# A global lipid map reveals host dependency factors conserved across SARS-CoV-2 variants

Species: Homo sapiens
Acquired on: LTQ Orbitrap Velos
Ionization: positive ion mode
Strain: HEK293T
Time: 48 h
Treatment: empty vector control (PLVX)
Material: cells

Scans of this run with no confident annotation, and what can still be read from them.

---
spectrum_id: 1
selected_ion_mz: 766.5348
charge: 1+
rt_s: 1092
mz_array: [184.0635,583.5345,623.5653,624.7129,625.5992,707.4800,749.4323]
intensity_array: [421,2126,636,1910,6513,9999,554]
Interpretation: Composition C41H78NNaO8P+; not identified further. A better scan would help confirm this.

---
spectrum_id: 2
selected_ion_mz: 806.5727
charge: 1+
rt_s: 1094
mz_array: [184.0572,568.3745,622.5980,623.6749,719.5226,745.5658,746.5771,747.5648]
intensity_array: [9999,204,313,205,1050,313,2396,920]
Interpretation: Best ion formula, uncertain: C46H81NO8P+. A better scan would help confirm this.

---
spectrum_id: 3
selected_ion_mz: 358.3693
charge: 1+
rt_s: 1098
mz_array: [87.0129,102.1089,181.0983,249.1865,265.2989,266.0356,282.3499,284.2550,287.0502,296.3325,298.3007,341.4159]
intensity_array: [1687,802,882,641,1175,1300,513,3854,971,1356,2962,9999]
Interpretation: Composition C22H48NO2+; not identified further.

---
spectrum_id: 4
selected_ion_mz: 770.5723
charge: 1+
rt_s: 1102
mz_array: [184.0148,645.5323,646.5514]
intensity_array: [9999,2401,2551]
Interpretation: Best ion formula, uncertain: C43H81NO8P+. A better scan would help confirm this.

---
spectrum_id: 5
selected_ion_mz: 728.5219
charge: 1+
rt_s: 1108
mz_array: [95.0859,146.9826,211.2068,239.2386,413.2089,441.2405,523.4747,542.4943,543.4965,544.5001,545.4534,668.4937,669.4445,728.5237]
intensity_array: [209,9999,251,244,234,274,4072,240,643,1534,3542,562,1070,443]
assignment: [null,"C2H5NaO4P+",null,null,null,null,"C33H63O4+",null,null,null,null,null,null,"C38H76NNaO8P+ (precursor)"]
Interpretation: C38H76NNaO8P+; most likely C38H76NO8P as [M+Na]+. No structure assigned.

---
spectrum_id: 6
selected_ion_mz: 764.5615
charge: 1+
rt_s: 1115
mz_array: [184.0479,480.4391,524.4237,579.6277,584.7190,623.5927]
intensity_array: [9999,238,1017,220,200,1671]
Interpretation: Best ion formula, uncertain: C44H79NO7P+.

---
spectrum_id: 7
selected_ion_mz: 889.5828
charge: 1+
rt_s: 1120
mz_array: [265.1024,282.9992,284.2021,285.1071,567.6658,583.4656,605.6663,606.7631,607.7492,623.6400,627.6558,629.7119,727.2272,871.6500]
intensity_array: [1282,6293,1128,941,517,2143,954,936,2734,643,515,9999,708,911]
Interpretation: Best ion formula, uncertain: C47H86O13P+. A better scan would help confirm this. Much of the strong signal is not assigned to this ion.

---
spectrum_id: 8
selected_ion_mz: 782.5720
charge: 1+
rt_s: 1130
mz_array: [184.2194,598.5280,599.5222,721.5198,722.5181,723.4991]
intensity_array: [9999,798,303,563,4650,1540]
assignment: [null,null,null,"C42H74O7P+ loss of C2H7NO","C41H73NO7P+ loss of C3H8O","C41H72O8P+ loss of C3H9N"]
Interpretation: Best ion formula, uncertain: C44H81NO8P+.

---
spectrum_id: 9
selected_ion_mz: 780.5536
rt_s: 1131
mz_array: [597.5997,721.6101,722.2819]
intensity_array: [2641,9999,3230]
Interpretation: Composition C42H80NNaO8P+; not identified further. A better scan would help confirm this. Much of the strong signal is not assigned to this ion.

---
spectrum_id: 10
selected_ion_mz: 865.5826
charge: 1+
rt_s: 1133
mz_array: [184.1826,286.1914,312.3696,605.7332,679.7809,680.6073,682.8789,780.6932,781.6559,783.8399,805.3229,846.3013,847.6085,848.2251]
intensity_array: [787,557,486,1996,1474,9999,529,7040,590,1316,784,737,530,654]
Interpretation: Best ion formula, uncertain: C45H86O13P+. This ion alone may not settle the call. Much of the strong signal is not assigned to this ion.

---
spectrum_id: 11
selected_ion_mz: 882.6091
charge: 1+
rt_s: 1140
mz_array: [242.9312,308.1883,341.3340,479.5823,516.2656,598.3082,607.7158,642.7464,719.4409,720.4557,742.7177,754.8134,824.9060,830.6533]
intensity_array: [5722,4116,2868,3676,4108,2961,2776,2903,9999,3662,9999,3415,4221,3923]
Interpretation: Best ion formula, uncertain: C45H89NO13P+. This ion alone may not settle the call. Much of the strong signal is not assigned to this ion.

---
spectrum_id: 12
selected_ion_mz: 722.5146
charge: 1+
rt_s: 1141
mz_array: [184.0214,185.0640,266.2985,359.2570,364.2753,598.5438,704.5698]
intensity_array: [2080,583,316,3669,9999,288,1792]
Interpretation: Best ion formula, uncertain: C41H73NO7P+. A better scan would help confirm this.

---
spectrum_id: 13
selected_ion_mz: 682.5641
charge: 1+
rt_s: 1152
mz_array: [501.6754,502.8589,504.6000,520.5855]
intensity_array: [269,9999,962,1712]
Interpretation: Composition C40H76NO7+; not identified further. A better scan would help confirm this. Much of the strong signal is not assigned to this ion.

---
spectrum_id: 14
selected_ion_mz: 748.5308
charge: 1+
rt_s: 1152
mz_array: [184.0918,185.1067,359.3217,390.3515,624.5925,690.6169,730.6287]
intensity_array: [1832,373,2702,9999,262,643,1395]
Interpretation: Composition C43H75NO7P+; not identified further. A better scan would help confirm this.

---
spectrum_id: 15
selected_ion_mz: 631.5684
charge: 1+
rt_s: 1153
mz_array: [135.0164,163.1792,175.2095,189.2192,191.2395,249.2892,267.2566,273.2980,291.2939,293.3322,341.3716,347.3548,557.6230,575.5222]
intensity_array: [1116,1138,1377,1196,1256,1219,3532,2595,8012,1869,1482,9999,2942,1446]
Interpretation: Best ion formula, uncertain: C41H75O4+. A better scan would help confirm this. Much of the strong signal is not assigned to this ion.

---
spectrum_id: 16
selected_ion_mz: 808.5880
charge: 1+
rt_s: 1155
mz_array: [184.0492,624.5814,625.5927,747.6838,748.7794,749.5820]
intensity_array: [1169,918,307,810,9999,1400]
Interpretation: Best ion formula, uncertain: C46H83NO8P+. Much of the strong signal is not assigned to this ion.

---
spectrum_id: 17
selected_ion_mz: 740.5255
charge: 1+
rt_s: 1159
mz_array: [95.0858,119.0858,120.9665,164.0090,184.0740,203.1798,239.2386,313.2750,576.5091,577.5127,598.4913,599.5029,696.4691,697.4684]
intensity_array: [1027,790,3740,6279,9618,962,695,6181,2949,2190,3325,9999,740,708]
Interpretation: Composition C41H75NO8P+; not identified further.

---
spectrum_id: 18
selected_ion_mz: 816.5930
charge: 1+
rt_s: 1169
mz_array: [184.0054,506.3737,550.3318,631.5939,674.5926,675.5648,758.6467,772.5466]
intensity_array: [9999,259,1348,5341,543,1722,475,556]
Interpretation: Best ion formula, uncertain: C48H83NO7P+. A better scan would help confirm this. Much of the strong signal is not assigned to this ion.

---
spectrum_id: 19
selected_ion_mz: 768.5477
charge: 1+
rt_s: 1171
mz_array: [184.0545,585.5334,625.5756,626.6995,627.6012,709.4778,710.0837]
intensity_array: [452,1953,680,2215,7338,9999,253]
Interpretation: Composition C43H77NO8P+; not identified further. What was isolated is the M+2 isotope of that ion.

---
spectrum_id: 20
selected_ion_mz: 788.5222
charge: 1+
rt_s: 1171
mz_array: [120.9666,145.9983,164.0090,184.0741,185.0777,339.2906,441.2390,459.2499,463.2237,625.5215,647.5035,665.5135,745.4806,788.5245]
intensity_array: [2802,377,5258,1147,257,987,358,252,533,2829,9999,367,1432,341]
assignment: [null,null,"C2H8NNaO4P+",null,null,"C21H39O3+",null,null,"C23H37NaO6P+",null,"C41H68NaO4+",null,"C41H71NaO8P+ loss of C2H5N","C43H76NNaO8P+ (precursor)"]
Interpretation: Best ion formula, uncertain: C43H76NNaO8P+.

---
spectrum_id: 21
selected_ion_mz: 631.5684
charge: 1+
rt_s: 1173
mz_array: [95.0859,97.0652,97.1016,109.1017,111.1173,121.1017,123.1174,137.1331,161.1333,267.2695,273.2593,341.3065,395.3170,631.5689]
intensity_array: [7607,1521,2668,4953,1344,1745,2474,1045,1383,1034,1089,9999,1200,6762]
assignment: ["C7H11+","C6H9O+","C7H13+","C8H13+","C8H15+","C9H13+","C9H15+","C10H17+","C12H17+","C18H35O+","C20H33+","C21H41O3+","C24H43O4+","C41H75O4+ (precursor)"]
Interpretation: C41H75O4+; most likely C41H76O5 as [M+H-H2O]+. No structure assigned. Class: Glycerolipids.

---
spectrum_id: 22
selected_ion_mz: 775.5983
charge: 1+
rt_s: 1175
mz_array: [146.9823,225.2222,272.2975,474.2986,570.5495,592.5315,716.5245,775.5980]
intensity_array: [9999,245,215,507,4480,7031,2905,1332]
assignment: [null,null,null,"C24H45NO6P+","C35H72NO4+","C37H70NO4+","C39H75NO8P+ loss of C3H9N","C42H84N2O8P+ (precursor)"]
Interpretation: Best ion formula, uncertain: C42H84N2O8P+. A better scan would help confirm this.

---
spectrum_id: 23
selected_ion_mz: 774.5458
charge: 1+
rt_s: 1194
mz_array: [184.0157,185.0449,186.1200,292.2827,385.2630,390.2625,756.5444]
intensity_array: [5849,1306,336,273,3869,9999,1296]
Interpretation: Best ion formula, uncertain: C45H77NO7P+.

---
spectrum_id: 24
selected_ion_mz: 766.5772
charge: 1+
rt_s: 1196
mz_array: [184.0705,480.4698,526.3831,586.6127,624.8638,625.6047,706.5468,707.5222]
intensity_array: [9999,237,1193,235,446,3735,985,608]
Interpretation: Best ion formula, uncertain: C44H81NO7P+.

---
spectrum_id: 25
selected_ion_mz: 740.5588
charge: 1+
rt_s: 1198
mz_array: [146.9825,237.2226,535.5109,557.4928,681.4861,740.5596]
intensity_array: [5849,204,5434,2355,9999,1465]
assignment: ["C2H5NaO4P+",null,"C35H67O3+",null,"C37H71NaO7P+ loss of C3H9N","C40H80NNaO7P+ (precursor)"]
Interpretation: A weak lead: PC O-32:1, C40H80NO7P, [M+Na]+.

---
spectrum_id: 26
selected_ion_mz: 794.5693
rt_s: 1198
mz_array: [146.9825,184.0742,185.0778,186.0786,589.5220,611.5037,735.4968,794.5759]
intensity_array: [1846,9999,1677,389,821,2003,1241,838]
assignment: ["C2H5NaO4P+",null,null,null,"C38H69O4+",null,"C40H73NaO8P+ loss of C3H9N","C43H82NNaO8P+ (precursor)"]
Interpretation: Best ion formula, uncertain: C43H82NNaO8P+.

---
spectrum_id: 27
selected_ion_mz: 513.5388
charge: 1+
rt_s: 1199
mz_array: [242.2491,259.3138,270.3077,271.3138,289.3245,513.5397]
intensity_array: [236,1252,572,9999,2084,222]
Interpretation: Likely inorganic or metal-containing ion. A better scan would help confirm this.

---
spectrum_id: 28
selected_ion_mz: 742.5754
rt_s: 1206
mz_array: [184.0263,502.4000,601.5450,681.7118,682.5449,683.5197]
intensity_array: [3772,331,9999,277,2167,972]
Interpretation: Best ion formula, uncertain: C42H81NO7P+. A better scan would help confirm this.

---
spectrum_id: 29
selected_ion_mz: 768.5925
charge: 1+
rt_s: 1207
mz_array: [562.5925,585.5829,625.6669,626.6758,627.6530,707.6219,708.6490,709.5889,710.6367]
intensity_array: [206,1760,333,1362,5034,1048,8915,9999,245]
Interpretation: Best ion formula, uncertain: C44H83NO7P+. Much of the strong signal is not assigned to this ion.
